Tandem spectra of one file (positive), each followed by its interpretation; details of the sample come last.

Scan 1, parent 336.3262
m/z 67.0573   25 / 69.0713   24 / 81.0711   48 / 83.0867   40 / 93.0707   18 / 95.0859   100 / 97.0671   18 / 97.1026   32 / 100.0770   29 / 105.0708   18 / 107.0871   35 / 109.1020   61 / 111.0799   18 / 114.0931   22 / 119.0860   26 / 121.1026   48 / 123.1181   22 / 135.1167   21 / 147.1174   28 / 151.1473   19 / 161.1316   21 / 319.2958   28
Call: Composition C22H42NO+; not identified further. (p = 0.97). Elutes at 521 s.
Fragment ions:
81.0711 C6H9+
83.0867 C6H11+
93.0707 C7H9+
95.0859 C7H11+
105.0708 C8H9+
109.1020 C8H13+
111.0799 C7H11O+
119.0860 C9H11+
123.1181 C9H15+
135.1167 C10H15+
147.1174 C11H15+ loss of C11H27NO
151.1473 C11H19+ loss of C11H23NO
161.1316 C12H17+ loss of C10H25NO

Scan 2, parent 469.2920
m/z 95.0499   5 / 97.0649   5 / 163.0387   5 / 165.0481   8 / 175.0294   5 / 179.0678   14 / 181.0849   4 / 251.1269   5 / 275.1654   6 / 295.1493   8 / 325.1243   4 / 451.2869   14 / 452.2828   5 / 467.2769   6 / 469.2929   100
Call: Composition C27H42NaO5+; not identified further. A better scan would help confirm this. Elutes at 407 s.

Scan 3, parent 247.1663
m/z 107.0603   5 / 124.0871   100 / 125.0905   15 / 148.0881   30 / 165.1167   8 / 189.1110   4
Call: Ion formula probably C12H19N6+. (p = 0.74). Elutes at 534 s.
Fragment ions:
107.0603 C6H7N2+ loss of C6H12N4
124.0871 C6H10N3+ loss of C6H9N3
148.0881 C8H10N3+ loss of C4H9N3

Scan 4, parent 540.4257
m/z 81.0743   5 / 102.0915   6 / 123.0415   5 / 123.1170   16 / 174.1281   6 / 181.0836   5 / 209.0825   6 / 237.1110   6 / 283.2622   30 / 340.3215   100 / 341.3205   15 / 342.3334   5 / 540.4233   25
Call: C31H58NO6+; most likely C31H57NO6 as [M+H]+. No structure assigned. Likely class: Fatty Acyls. (p = 0.80). Elutes at 444 s.
Chance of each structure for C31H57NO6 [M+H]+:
CCCCCCCCCCCCCCCC(=O)OCCN1C(C)(C)CC(OC(=O)CCC(=O)O)CC1(C)C (in silico): 23%
none of these: 77%
Fragment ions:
102.0915 C5H12NO+
123.1170 C9H15+
174.1281 C12H16N+
209.0825 C11H13O4+
237.1110 C13H17O4+
283.2622 C18H35O2+
340.3215 C21H42NO2+
540.4233 C31H58NO6+ (precursor)

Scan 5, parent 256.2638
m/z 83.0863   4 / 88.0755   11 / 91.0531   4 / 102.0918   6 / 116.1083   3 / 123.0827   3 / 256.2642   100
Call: [M+H]+ of C16H33NO; probably Palmitamide, CCCCCCCCCCCCCCCC(N)=O or a near isomer. Likely class: Fatty Acyls. (p = 0.74). Elutes at 464 s.
Chance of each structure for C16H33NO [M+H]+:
Palmitamide, CCCCCCCCCCCCCCCC(N)=O: 74%
none of these: 26%
Fragment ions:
83.0863 C6H11+ loss of C10H23NO
88.0755 C4H10NO+ loss of C12H24
102.0918 C5H12NO+ loss of C11H22
256.2642 C16H34NO+ (precursor)

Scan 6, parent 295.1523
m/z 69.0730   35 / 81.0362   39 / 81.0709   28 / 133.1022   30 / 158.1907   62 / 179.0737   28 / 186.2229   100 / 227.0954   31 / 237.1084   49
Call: Ion formula probably C16H23O5+. The call may need more than this one scan. Some main peaks are unassigned, so the spectrum may be mixed. Elutes at 411 s.

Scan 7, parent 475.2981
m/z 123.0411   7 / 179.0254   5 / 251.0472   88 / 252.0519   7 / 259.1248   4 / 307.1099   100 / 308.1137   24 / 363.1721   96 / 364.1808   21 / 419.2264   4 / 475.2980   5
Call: C28H44O4P+; most likely C28H43O4P as [M+H]+. No structure assigned. Likely class: Organic phosphoric acids and derivatives. (p = 0.90). Elutes at 484 s.
Chance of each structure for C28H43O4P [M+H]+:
bis(2,4-ditert-butylphenyl) hydrogen phosphate, CC(C)(C)c1ccc(OP(=O)(O)Oc2ccc(C(C)(C)C)cc2C(C)(C)C)c(C(C)(C)C)c1: 30%
bis(2,6-ditert-butylphenyl) hydrogen phosphate, CC(C)(C)c1cccc(C(C)(C)C)c1OP(=O)(O)Oc1c(C(C)(C)C)cccc1C(C)(C)C: 7%
CC(C)(C)CC(C)(C)c1ccc(OP(=O)(O)Oc2ccc(C(C)(C)CC(C)(C)C)cc2)cc1: 4%
bis(3,5-ditert-butylphenyl) hydrogen phosphate, CC(C)(C)c1cc(OP(=O)(O)Oc2cc(C(C)(C)C)cc(C(C)(C)C)c2)cc(C(C)(C)C)c1: 3%
none of these: 56%
Fragment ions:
251.0472 C12H12O4P+
307.1099 C16H20O4P+ loss of C12H24
363.1721 C20H28O4P+ loss of C8H16
364.1808 C20H29O4P+•
475.2980 C28H44O4P+ (precursor)

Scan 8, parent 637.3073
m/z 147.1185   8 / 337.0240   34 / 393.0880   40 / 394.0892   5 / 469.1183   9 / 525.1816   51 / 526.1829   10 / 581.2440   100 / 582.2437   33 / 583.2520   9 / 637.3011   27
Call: Ion formula probably C33H51O8P2+. (p = 0.58). Elutes at 490 s.
Chance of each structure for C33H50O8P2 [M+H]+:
CC(C)(C)c1ccc(OP2(=O)OCC3(CO2)COP(=O)(Oc2ccc(C(C)(C)C)cc2C(C)(C)C)OC3)c(C(C)(C)C)c1: 47%
none of these: 53%
Fragment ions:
337.0240 C11H15O8P2+
393.0880 C15H23O8P2+
469.1183 C21H27O8P2+ loss of C12H24
525.1816 C25H35O8P2+ loss of C8H16
581.2440 C29H43O8P2+ loss of C4H8
637.3011 C33H51O8P2+ (precursor)

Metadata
Organism or sample type: Rhinoceros unicornis
Mass spectrometer: maXis
Study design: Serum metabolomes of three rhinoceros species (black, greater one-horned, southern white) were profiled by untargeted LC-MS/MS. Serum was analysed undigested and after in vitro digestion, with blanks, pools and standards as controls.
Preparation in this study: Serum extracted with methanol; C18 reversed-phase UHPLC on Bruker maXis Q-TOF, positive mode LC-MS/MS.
Extract: methanol
Treatment: undigested
Material: serum
Dataset: SD Zoo - Rhino serum - 2020
